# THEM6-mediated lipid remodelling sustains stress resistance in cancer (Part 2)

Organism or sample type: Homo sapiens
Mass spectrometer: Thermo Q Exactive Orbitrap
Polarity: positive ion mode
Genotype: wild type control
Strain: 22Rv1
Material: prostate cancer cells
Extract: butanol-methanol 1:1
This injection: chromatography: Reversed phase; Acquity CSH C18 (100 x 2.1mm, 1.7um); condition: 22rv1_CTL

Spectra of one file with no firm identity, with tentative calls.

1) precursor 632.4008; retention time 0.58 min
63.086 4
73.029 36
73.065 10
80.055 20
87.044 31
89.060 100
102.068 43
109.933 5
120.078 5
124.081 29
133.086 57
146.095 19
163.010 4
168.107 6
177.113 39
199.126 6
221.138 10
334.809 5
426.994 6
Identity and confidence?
By mass alone: 133.086 C6H13O3+, 89.060 C4H9O2+, 87.044 C4H7O2+, 73.065 C4H9O+, 73.029 C3H5O2+. Possible markers: 133.086 (polyethylene glycol unit), 89.060 (polyethylene glycol unit).

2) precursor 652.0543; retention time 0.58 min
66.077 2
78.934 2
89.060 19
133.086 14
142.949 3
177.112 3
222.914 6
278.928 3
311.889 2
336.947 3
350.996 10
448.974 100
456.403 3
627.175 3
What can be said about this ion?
Likely inorganic or metal-containing ion. Confidence 0.80.

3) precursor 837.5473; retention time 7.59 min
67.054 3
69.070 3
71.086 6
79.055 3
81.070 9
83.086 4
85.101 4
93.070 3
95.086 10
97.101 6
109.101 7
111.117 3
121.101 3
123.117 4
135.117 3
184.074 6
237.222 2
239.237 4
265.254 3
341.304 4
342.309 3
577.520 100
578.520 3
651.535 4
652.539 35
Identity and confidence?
C43H82O13P+; most likely C43H81O13P as [M+H]+. No structure assigned. A better scan would help confirm this. Confidence 0.78.
Fragment ions: m/z 71.086 C5H11+; m/z 81.070 C6H9+; m/z 85.101 C6H13+; m/z 95.086 C7H11+; m/z 97.101 C7H13+; m/z 109.101 C8H13+; m/z 123.117 C9H15+; m/z 577.520 C37H69O4+; m/z 651.535 C36H76O7P+ (loss of C7H6O6)

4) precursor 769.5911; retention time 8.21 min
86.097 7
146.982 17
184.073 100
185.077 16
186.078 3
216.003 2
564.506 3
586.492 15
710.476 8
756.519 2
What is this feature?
A weak lead: PC O-36:4, C44H82NO7P, [M+H]+. The selected precursor is its M+1 isotope peak. Confidence 0.60.

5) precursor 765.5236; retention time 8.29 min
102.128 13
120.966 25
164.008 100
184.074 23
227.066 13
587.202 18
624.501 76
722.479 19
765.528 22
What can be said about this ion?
The ion is C41H76NNaO8P+. Likely class: Glycerophospholipids. The selected precursor is its M+1 isotope peak. Confidence 0.94.

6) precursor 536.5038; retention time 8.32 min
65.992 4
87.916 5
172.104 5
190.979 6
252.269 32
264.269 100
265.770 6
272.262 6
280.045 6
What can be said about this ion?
Tentative formulas, best first: C34H66NO3+ (49% of fragment height). If right, neutral C34H65NO3, [M+H]+. If C34H66NO3+: fragment formulas: 264.269 C18H34N+, 252.269 C17H34N+.

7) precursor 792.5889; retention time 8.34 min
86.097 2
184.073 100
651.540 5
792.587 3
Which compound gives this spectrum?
C46H83NO7P+; most likely C46H82NO7P as [M+H]+. No structure assigned. Likely class: Glycerophospholipids. Confidence 0.89.
Fragment ions: m/z 184.073 C5H15NO4P+; m/z 792.587 precursor

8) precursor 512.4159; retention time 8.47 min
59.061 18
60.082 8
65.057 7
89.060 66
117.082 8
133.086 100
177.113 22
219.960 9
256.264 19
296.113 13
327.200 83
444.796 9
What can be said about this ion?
Ion formula probably C26H58NO8+. The call may need more than this one scan. Confidence 0.75.
Fragment ions: m/z 89.060 C4H9O2+; m/z 133.086 C6H13O3+; m/z 177.113 C8H17O4+; m/z 256.264 C16H34NO+
Possible structures for C26H54O8 [M+NH4]+ (probability): Dodecylheptaglycol, CCCCCCCCCCCCOCCOCCOCCOCCOCCOCCOCCO (44%); something else (56%)

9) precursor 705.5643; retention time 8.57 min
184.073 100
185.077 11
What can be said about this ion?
Probably PC O-31:1, C39H78NO7P, as [M+H]+. The selected precursor is its M+1 isotope peak. Confidence 0.86.

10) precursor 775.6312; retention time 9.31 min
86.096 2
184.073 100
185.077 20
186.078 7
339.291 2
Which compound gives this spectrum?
Probably SM 38:1;O3, C43H88N2O7P, as [M]+. Confidence 0.85.
Fragment ions: m/z 184.073 C5H15NO4P+

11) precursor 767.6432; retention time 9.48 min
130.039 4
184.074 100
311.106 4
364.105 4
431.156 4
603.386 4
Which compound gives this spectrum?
Probably SM 40:2;O2, C45H89N2O6P, as [M+H-H2O]+. Confidence 0.80.
Fragment ions: m/z 184.074 C5H15NO4P+

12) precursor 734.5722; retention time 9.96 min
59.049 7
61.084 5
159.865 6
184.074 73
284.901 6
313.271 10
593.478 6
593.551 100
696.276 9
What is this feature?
Ion formula probably C40H81NO8P+. Likely class: Glycerophospholipids. Confidence 0.82.
Fragment ions: m/z 59.049 C3H7O+; m/z 184.074 C5H15NO4P+; m/z 593.551 C38H73O4+ (loss of C2H8NO4P)

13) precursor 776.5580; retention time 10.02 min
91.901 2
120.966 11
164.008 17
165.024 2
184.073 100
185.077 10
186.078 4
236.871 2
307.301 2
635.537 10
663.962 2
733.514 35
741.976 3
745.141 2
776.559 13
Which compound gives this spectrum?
The ion is C43H80NNaO7P+. Likely class: Glycerophospholipids. Another ion of the same compound would help confirm this. Confidence 0.98.
Fragment ions: m/z 164.008 C2H8NNaO4P+; m/z 635.537 C41H72NaO3+ (loss of C2H8NO4P); m/z 733.514 C41H75NaO7P+ (loss of C2H5N); m/z 776.559 precursor

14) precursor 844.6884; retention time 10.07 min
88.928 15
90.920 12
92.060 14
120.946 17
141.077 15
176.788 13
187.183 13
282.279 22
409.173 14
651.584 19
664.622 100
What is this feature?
C48H94NO10+; most likely C48H93NO10 as [M+H]+. No structure assigned.

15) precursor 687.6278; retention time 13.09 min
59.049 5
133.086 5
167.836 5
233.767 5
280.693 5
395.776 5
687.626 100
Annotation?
Likely inorganic or metal-containing ion. Confidence 0.65.

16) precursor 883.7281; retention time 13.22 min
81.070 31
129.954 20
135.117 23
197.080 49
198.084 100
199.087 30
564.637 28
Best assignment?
By mass alone: 135.117 C10H15+, 81.070 C6H9+.

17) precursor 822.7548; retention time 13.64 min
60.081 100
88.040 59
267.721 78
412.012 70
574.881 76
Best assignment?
The ion is C51H100NO6+. Some main peaks are unassigned, so the spectrum may be mixed.

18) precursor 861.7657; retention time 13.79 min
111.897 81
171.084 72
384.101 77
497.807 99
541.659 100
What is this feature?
The ion is C53H101N2O6+. Another ion of the same compound would help confirm this. Some main peaks are unassigned, so the spectrum may be mixed.

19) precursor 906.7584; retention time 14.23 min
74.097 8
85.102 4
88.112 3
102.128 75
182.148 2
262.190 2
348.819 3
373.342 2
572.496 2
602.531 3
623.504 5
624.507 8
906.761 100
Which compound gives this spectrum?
By mass alone: 102.128 C6H16N+, 74.097 C4H12N+.
